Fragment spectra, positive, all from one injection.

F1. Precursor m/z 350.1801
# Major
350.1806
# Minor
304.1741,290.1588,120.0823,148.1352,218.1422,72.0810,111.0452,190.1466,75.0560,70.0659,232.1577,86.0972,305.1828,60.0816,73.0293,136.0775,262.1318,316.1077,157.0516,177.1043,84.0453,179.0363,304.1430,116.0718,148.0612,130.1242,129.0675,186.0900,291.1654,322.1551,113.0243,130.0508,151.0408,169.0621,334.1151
Losses from the precursor: CH2O2 to 304.1741, C2H4O2 to 290.1588. Tentative composition C15H28NO8+. A better scan would help confirm this. Elutes at 67 s.

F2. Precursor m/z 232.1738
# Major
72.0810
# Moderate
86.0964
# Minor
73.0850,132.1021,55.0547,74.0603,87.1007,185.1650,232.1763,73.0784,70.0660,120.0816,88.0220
[M+H]+ of C11H22N2O3; a weak lead is H-Ile-Val-OH, CCC(C)C(N)C(=O)NC(C(=O)O)C(C)C or something close to it. Likely class: Carboxylic acids and derivatives. The selected precursor is its M+1 isotope peak. Confidence 0.65. Elutes at 67 s.

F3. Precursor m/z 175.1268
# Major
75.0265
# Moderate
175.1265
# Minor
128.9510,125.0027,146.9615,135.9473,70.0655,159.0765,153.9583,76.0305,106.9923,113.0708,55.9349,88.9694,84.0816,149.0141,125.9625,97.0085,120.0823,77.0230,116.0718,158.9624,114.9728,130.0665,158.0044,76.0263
Main product ions: 75.0265 C3H7S+, 70.0655 C4H8N+. Tentative composition C8H19N2S+. Confidence 0.72. Elutes at 64 s.

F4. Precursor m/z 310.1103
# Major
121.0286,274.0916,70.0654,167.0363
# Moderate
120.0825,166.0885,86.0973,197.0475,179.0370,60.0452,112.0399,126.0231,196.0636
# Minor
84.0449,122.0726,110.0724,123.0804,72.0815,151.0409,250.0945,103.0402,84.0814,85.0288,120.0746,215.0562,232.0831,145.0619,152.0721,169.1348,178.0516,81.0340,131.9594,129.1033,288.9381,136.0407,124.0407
Peaks explained: 274.0916 C11H16NO7+, 121.0286 C7H5O2+, 70.0654 C4H8N+. [M+H]+ of C11H19NO9; a weak lead is N-acetylneuraminate, CC(=O)NC1C(O)CC(O)(C(=O)O)OC1C(O)C(O)CO or something close to it. Confidence 0.57. Elutes at 65 s.
Possible structures for C11H19NO9 [M+H]+ (probability): N-acetylneuraminate, CC(=O)NC1C(O)CC(O)(C(=O)O)OC1C(O)C(O)CO (0.22) | Aceneuramic acid, CC(=O)NC(C(O)CC(=O)C(=O)O)C(O)C(O)C(O)CO (0.13) | CC(=O)NC1C(O)CC(O)(C(=O)O)OC(C(O)CO)C1O (0.06) | CC(=O)NC1C(O)CC2(OC1C(O)C(O)CO)OC2(O)O (0.05) | CC(=O)NC1C(C(=O)O)OC(C(O)C(O)CO)C(O)C1O (0.04) | not listed (0.50)

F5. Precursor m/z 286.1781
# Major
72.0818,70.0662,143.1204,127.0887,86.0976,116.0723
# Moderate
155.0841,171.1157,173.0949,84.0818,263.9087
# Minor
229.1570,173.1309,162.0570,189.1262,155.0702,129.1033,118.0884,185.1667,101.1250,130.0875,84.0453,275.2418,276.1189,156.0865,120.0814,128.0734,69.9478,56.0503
By mass alone: 84.0818 C5H10N+, 84.0453 C4H6NO+, 72.0818 C4H10N+. Often a marker: 84.0818 (lysine or pipecolate immonium); isomers are possible. Elutes at 66 s.

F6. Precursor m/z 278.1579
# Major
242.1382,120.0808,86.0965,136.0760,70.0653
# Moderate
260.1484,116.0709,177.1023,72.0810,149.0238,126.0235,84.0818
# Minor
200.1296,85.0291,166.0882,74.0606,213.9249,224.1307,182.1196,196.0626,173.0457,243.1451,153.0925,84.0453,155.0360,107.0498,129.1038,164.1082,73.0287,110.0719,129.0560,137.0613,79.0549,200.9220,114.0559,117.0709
Losses from the precursor: H2O to 260.1484, 2 H2O to 242.1382. Tentative composition C12H24NO6+. A better scan would help confirm this. Confidence 0.77. Elutes at 65 s.

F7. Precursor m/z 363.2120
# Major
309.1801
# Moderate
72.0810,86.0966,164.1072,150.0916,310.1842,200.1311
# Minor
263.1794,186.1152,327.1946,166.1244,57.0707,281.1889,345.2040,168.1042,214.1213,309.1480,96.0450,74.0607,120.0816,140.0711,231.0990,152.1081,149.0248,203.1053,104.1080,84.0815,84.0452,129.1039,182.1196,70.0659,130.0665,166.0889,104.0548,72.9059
Losses from the precursor: 3 H2O to 309.1801. Fragments: 309.1801 C16H25N2O4+, 164.1072 C10H14NO+, 150.0916 C9H12NO+, 86.0966 C5H12N+, 72.0810 C4H10N+, 57.0707 C4H9+. Likely formula C16H30N2O7 ([M+H]+, ion C16H31N2O7+). Confidence 0.75. Elutes at 67 s.

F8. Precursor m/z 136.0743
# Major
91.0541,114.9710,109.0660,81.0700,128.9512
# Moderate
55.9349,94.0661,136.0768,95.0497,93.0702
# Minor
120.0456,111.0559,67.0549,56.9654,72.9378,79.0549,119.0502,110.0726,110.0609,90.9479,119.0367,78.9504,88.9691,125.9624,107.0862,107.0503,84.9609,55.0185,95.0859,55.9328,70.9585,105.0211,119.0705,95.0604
Losses from the precursor: CH3NO to 91.0541. By mass alone: 95.0497 C6H7O+, 94.0661 C6H8N+, 93.0702 C7H9+, 91.0541 C7H7+, 81.0700 C6H9+. Often a marker: 91.0541 (benzyl or tropylium); isomers are possible. Elutes at 66 s.

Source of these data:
Sample origin: Mus musculus
Mass spectrometer: Q-Exactive
Preparation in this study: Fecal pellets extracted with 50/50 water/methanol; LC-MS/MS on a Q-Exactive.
Dose: 4 weeks
Material: feces
Setting: On counter
Latitude and longitude as deposited: 32.84 N, 117.26 W
Medium: high-fat diet
Genotype: LDLR knockout
Extract: 50/50 water/methanol
Treatment: room air control
Time: collection 7
Cage: 11
Data set: Mouse Fecal Metabolites
